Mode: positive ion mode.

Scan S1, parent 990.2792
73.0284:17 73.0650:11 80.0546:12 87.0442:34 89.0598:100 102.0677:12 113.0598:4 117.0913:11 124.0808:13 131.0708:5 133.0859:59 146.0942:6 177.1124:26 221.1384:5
Fragments with one fitting formula: 133.0859 C6H13O3+, 131.0708 C6H11O3+, 117.0913 C6H13O2+, 89.0598 C4H9O2+, 87.0442 C4H7O2+, 73.0650 C4H9O+, 73.0284 C3H5O2+. Commonly read as 133.0859 (polyethylene glycol unit), 89.0598 (polyethylene glycol unit), though other structures fit.

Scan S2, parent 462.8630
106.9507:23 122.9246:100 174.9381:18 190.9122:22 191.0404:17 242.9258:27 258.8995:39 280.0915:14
Likely inorganic or metal-containing ion. Confidence 0.80.

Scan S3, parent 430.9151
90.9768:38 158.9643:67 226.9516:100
Likely inorganic or metal-containing ion. Confidence 0.80.

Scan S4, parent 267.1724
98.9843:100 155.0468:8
[M+H]+ of C12H27O4P, probably Tributyl phosphate, CCCCOP(=O)(OCCCC)OCCCC. Class: Organic phosphoric acids and derivatives. Confidence 0.75.
Assigned peaks: 98.9843 H4O4P+ (C12H24 lost); 155.0468 C4H12O4P+ (C8H16 lost)
Chance of each structure for C12H27O4P [M+H]+: Tributyl phosphate, CCCCOP(=O)(OCCCC)OCCCC: 75%; Triisobutyl phosphate, CC(C)COP(=O)(OCC(C)C)OCC(C)C: 6%; none of these: 19%

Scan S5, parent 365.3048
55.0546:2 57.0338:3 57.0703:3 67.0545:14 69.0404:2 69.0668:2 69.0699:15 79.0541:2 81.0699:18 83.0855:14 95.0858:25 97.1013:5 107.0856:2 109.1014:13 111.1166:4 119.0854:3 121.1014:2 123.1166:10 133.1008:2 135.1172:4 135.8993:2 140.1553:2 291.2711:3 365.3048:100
Best ion formula, uncertain: C23H41O3+. Confidence 0.74.
Assigned peaks: 55.0546 C4H7+; 57.0338 C3H5O+; 57.0703 C4H9+; 67.0545 C5H7+; 69.0699 C5H9+; 79.0541 C6H7+; 81.0699 C6H9+; 83.0855 C6H11+; 95.0858 C7H11+; 97.1013 C7H13+; 107.0856 C8H11+; 109.1014 C8H13+; 111.1166 C8H15+; 119.0854 C9H11+; 121.1014 C9H13+; 123.1166 C9H15+; 133.1008 C10H13+; 135.1172 C10H15+; 365.3048 C23H41O3+ precursor

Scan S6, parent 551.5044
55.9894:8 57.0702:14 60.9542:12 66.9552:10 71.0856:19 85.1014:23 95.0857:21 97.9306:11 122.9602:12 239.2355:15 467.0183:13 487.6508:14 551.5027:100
Composition C35H67O4+; not identified further.

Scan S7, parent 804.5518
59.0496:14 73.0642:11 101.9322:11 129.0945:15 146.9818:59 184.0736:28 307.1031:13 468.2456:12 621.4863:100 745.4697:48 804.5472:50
Likely formula C44H80NO8P ([M+Na]+, ion C44H80NNaO8P+). Class: Glycerophospholipids. Confidence 0.90.
Assigned peaks: 59.0496 C3H7O+; 73.0642 C4H9O+; 146.9818 C2H5NaO4P+; 804.5472 C44H80NNaO8P+ precursor

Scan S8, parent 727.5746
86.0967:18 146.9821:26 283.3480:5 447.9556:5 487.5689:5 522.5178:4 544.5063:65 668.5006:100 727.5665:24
Likely formula C39H81N2O6P ([M+Na]+, ion C39H81N2NaO6P+). Confidence 0.90.
Assigned peaks: 86.0967 C5H12N+; 146.9821 C2H5NaO4P+; 544.5063 C34H67NNaO2+ (C5H14NO4P lost); 668.5006 C36H72NNaO6P+ (C3H9N lost); 727.5665 C39H81N2NaO6P+ precursor

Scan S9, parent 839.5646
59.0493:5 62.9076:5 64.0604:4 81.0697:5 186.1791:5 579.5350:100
Likely the lipid PI 34:0 (C43H83O13P, [M+H]+). Confidence 0.80.
Assigned peaks: 59.0493 C3H7O+; 81.0697 C6H9+; 579.5350 C37H71O4+

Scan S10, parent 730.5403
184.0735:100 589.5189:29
Best ion formula, uncertain: C40H77NO8P+. Class: Glycerophospholipids. Confidence 0.89.
Assigned peaks: 184.0735 C5H15NO4P+; 589.5189 C38H69O4+ (C2H8NO4P lost)

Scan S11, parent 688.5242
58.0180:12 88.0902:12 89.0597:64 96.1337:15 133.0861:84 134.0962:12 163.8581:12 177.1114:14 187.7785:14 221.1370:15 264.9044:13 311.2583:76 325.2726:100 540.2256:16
Fragments with one fitting formula: 134.0962 C9H12N+, 133.0861 C6H13O3+, 89.0597 C4H9O2+. Commonly read as 133.0861 (polyethylene glycol unit), 89.0597 (polyethylene glycol unit), though other structures fit.

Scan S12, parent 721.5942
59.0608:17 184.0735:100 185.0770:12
Likely the lipid PC O-32:0 (C40H82NO7P, [M+H]+). The selected precursor is its M+1 isotope peak. Confidence 0.85.

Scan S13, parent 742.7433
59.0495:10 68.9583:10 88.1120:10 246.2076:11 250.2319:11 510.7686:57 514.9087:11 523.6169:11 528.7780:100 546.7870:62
Fragments with one fitting formula: 88.1120 C5H14N+, 59.0495 C3H7O+.

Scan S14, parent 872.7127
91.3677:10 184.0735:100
Likely formula C50H98NO8P ([M+H]+, ion C50H99NO8P+). Class: Glycerophospholipids. Confidence 0.85.
Assigned peaks: 184.0735 C5H15NO4P+

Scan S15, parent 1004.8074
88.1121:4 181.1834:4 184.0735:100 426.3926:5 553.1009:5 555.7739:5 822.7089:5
Likely formula C60H110NO8P ([M+H]+, ion C60H111NO8P+). Confidence 0.72.
Assigned peaks: 88.1121 C5H14N+; 184.0735 C5H15NO4P+; 426.3926 C26H52NO3+; 822.7089 C50H97NO5P+ (C10H14O3 lost)

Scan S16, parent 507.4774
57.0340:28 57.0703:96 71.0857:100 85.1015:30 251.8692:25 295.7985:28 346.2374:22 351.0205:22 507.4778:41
Candidate ion formulas, none certain: C33H63O3+ 0.73. The first would be C33H62O3 as [M+H]+. Under C33H63O3+: assigned ions: 85.1015 C6H13+, 71.0857 C5H11+, 57.0703 C4H9+, 57.0340 C3H5O+.

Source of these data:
Source: Homo sapiens
MS platform: Thermo Q Exactive Orbitrap
Preparation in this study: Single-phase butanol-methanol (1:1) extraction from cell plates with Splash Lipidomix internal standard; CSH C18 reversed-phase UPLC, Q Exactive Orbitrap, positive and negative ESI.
Material: LNCaP AI cells
Method: positive polarity, reversed-phase C18
Strain: LNCaP AI
Extract: butanol-methanol (1:1)
Sample: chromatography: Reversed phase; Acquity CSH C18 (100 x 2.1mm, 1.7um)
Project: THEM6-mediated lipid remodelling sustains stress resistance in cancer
